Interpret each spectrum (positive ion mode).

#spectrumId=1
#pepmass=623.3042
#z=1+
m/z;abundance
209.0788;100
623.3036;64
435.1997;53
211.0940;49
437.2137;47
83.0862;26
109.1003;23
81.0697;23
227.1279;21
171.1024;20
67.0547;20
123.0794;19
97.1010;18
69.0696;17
Tentative composition C30H48NaO12+. It comes off at 7.7 min.
Peaks:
67.0547: C5H7+
69.0696: C5H9+
81.0697: C6H9+
83.0862: C6H11+
97.1010: C7H13+
171.1024: C9H15O3+
209.0788: C9H14NaO4+
211.0940: C9H16NaO4+
227.1279: C12H19O4+
437.2137: C21H34NaO8+
623.3036: precursor

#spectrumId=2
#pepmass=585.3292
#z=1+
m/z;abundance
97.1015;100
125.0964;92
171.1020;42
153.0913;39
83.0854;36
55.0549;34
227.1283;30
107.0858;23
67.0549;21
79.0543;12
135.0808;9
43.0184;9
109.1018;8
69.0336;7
Tentative composition C30H49O11+. It comes off at 5.3 min.
Peaks:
43.0184: C2H3O+
55.0549: C4H7+
67.0549: C5H7+
69.0336: C4H5O+
79.0543: C6H7+
83.0854: C6H11+
97.1015: C7H13+
107.0858: C8H11+
109.1018: C8H13+
125.0964: C8H13O+
135.0808: C9H11O+
153.0913: C9H13O2+
171.1020: C9H15O3+
227.1283: C12H19O4+

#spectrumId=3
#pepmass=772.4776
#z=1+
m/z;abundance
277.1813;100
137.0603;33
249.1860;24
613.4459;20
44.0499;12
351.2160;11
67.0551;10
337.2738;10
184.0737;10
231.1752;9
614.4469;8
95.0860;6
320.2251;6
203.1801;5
Fragments with one fitting formula: 95.0860 C7H11+, 67.0551 C5H7+, 44.0499 C2H6N+. No confident formula. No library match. It comes off at 7.1 min.

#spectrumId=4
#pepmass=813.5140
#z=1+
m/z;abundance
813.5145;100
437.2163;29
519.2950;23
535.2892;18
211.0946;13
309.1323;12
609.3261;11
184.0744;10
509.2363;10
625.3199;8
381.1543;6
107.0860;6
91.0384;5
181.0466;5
Fragments with one fitting formula: 107.0860 C8H11+, 91.0384 C3H7O3+. No confident formula. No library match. It comes off at 8.0 min.

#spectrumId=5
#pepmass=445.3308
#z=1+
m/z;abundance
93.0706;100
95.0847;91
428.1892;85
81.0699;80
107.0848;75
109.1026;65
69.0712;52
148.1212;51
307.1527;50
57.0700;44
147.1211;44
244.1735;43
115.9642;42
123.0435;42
Fragments with one fitting formula: 93.0706 C7H9+, 81.0699 C6H9+, 57.0700 C4H9+. No confident formula. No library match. It comes off at 7.8 min.

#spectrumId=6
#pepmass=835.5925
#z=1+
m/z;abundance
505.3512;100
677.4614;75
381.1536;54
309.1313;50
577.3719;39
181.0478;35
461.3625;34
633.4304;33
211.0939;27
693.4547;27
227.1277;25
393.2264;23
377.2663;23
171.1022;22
No confident formula. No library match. It comes off at 7.8 min.

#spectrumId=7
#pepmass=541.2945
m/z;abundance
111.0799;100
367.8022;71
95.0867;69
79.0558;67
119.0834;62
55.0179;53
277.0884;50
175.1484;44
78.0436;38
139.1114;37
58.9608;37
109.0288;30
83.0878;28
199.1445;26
Fragments with one fitting formula: 95.0867 C7H11+, 55.0179 C3H3O+. No confident formula. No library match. It comes off at 5.2 min.

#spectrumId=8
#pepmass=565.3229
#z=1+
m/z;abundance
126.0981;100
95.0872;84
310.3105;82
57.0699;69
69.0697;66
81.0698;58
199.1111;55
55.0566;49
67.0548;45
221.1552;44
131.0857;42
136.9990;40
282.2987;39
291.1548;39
Fragments with one fitting formula: 131.0857 C10H11+, 81.0698 C6H9+, 69.0697 C5H9+, 67.0548 C5H7+, 57.0699 C4H9+. No confident formula. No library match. It comes off at 7.3 min.

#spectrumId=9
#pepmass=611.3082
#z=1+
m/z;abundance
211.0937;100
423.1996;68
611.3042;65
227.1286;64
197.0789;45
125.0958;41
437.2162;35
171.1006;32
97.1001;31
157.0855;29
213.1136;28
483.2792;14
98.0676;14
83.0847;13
Tentative composition C29H48NaO12+. It comes off at 6.2 min.
Peaks:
83.0847: C6H11+
125.0958: C8H13O+
157.0855: C8H13O3+
171.1006: C7H16NaO3+
197.0789: C8H14NaO4+
211.0937: C9H16NaO4+
213.1136: C11H17O4+
227.1286: C12H19O4+
423.1996: C20H32NaO8+
483.2792: C22H43O11+
611.3042: precursor

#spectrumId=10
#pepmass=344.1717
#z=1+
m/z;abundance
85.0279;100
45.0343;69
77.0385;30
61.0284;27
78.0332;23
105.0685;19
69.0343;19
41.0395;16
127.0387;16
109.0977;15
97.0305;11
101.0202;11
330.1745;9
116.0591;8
Tentative composition C16H26NO7+. It comes off at 3.4 min.
Peaks:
41.0395: C3H5+
45.0343: C2H5O+
61.0284: C2H5O2+
69.0343: C4H5O+
77.0385: C6H5+
85.0279: C4H5O2+
127.0387: C6H7O3+

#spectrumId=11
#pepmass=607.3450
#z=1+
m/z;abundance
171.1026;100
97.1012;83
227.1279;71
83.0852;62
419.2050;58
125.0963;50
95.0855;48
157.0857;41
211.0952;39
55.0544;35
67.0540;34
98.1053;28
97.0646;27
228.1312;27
Fragments with one fitting formula: 171.1026 C9H15O3+, 97.1012 C7H13+, 95.0855 C7H11+, 83.0852 C6H11+, 67.0540 C5H7+, 55.0544 C4H7+. No confident formula. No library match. It comes off at 6.3 min.

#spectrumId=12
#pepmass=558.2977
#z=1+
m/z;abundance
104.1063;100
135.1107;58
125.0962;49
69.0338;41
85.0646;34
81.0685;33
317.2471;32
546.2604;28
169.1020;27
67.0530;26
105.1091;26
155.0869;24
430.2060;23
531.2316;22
Fragments with one fitting formula: 169.1020 C13H13+, 104.1063 C5H14NO+. Commonly read as 104.1063 (choline), though other structures fit. No confident formula. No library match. It comes off at 5.9 min.

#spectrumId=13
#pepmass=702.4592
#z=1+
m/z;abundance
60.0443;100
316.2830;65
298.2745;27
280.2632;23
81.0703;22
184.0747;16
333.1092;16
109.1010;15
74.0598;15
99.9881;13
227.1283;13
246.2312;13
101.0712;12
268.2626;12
Fragments with one fitting formula: 109.1010 C8H13+, 101.0712 C4H9N2O+, 81.0703 C6H9+, 74.0598 C3H8NO+, 60.0443 C2H6NO+. No confident formula. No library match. It comes off at 5.0 min.

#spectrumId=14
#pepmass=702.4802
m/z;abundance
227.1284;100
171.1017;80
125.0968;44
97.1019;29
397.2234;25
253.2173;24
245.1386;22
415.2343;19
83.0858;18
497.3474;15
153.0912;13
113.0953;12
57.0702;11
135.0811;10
Tentative composition C37H68NO11+. It comes off at 7.2 min.
Peaks:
57.0702: C4H9+
83.0858: C6H11+
97.1019: C7H13+
125.0968: C8H13O+
135.0811: C9H11O+
153.0912: C9H13O2+
171.1017: C9H15O3+
227.1284: C12H19O4+
245.1386: C12H21O5+
253.2173: C16H29O2+
397.2234: C21H33O7+
415.2343: C21H35O8+
497.3474: C28H49O7+

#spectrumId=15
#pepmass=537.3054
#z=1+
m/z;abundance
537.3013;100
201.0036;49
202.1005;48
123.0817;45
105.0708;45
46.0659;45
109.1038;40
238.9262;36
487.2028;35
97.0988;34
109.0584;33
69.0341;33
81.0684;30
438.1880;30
Fragments with one fitting formula: 123.0817 C8H11O+, 105.0708 C8H9+, 69.0341 C4H5O+, 46.0659 C2H8N+. No confident formula. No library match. It comes off at 5.9 min.

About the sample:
Study design: Pooled quality control sample made from 199 apple fruit samples was analysed by data-dependent iterative MS/MS to support metabolite annotation. Runs differ only in collision energy (20 eV or 40 eV) with five injections each.
Run type: pooled QC
Method: positive ESI, C18, iterative data-dependent MS/MS, collision energy 40 eV
Dataset: Apple Fruit Methanolic Extraction of Metabolites - Data Dependent LC-MSMS
Keywords: apple, methanol, fruit, food, metabolomics
MassIVE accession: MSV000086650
